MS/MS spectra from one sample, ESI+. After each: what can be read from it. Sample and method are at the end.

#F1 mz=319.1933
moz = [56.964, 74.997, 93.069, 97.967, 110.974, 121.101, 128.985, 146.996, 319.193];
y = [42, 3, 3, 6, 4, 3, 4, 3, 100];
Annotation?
By mass alone: 121.101 C9H13+, 93.069 C7H9+. No confident formula. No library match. Eluted at 980 s.

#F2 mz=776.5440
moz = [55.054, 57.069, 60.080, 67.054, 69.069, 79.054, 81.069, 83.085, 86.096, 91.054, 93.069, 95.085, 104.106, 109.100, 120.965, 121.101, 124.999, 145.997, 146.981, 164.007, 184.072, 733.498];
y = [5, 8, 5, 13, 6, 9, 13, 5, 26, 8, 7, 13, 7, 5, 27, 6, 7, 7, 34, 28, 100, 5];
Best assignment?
By mass alone: 121.101 C9H13+, 109.100 C8H13+, 104.106 C5H14NO+, 95.085 C7H11+, 93.069 C7H9+, 91.054 C7H7+, 86.096 C5H12N+, 83.085 C6H11+, 81.069 C6H9+, 79.054 C6H7+, 69.069 C5H9+, 67.054 C5H7+, 57.069 C4H9+, 55.054 C4H7+. No confident formula. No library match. Eluted at 991 s.

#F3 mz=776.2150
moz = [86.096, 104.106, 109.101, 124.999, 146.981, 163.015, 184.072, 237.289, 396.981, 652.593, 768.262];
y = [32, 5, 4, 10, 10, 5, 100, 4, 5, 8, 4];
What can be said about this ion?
By mass alone: 104.106 C5H14NO+, 86.096 C5H12N+. No confident formula. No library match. Eluted at 1020 s.

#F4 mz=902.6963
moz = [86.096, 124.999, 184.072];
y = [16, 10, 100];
label = ["C5H12N+", "C2H6O4P+", "C5H15NO4P+"]
Which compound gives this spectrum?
Ion C54H97NO7P+, likely [M+H]+ of C54H96NO7P; structure open. Eluted at 1026 s.

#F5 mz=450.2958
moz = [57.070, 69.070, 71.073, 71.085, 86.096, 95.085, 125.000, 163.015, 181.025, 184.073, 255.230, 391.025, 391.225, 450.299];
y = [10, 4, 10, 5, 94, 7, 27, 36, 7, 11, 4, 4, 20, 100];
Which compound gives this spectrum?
By mass alone: 95.085 C7H11+, 86.096 C5H12N+, 71.085 C5H11+, 57.070 C4H9+. No confident formula. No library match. Eluted at 1036 s.

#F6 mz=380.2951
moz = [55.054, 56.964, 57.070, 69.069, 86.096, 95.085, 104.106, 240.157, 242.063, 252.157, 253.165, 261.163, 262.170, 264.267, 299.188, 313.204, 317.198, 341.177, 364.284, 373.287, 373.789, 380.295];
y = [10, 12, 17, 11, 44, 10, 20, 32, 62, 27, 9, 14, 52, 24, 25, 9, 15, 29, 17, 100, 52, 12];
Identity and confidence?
By mass alone: 104.106 C5H14NO+, 95.085 C7H11+, 86.096 C5H12N+, 69.069 C5H9+, 57.070 C4H9+, 55.054 C4H7+. Commonly read as 104.106 (choline), though other structures fit. No confident formula. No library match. Eluted at 1046 s.

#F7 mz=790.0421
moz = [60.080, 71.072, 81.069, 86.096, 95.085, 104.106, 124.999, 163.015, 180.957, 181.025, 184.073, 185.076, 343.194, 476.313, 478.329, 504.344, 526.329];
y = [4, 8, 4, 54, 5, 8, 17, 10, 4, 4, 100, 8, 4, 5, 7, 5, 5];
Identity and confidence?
By mass alone: 104.106 C5H14NO+, 86.096 C5H12N+. No confident formula. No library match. Eluted at 1051 s.

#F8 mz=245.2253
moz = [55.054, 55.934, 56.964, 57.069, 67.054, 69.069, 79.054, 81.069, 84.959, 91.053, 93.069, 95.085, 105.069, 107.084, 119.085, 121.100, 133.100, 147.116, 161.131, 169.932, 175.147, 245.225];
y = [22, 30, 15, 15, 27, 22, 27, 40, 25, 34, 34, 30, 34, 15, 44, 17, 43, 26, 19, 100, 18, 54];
label = ["C4H7+ (loss of C14H22)", "", "", "C4H9+ (loss of C14H20)", "C5H7+ (loss of C13H22)", "C5H9+ (loss of C13H20)", "C6H7+ (loss of C12H22)", "C6H9+ (loss of C12H20)", "", "C7H7+ (loss of C11H22)", "C7H9+ (loss of C11H20)", "C7H11+ (loss of C11H18)", "C8H9+ (loss of C10H20)", "C8H11+ (loss of C10H18)", "C9H11+ (loss of C9H18)", "C9H13+ (loss of C9H16)", "C10H13+ (loss of C8H16)", "C11H15+ (loss of C7H14)", "C12H17+ (loss of C6H12)", "", "C13H19+ (loss of C5H10)", "C18H29+ (precursor)"]
Best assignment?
Composition C18H29+; not identified further. Eluted at 1080 s.
Possible structures for C18H30O [M+H-H2O]+ (probability): octadeca-7,9,12,15-tetraen-6-ol, CCC=CCC=CCC=CC=CC(O)CCCCC: 25% | octadeca-3,6,10,12-tetraen-9-ol, CCC=CCC=CCC(O)C=CC=CCCCCC: 6% | octadeca-4,6,9,12-tetraen-3-ol, CCCCCC=CCC=CCC=CC=CC(O)CC: 4% | other: 65%

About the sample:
Organism or sample type: Homo sapiens
Mass spectrometer: Orbitrap Fusion Lumos
Study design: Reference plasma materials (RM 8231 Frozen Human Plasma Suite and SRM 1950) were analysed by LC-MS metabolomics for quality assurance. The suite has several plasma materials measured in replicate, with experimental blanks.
Extract: cold ethanol protein precipitation
Method: C18 HSS T3, positive mode
Group: suite 2 material B
Material: plasma (NIST RM 8231 suite)
Title: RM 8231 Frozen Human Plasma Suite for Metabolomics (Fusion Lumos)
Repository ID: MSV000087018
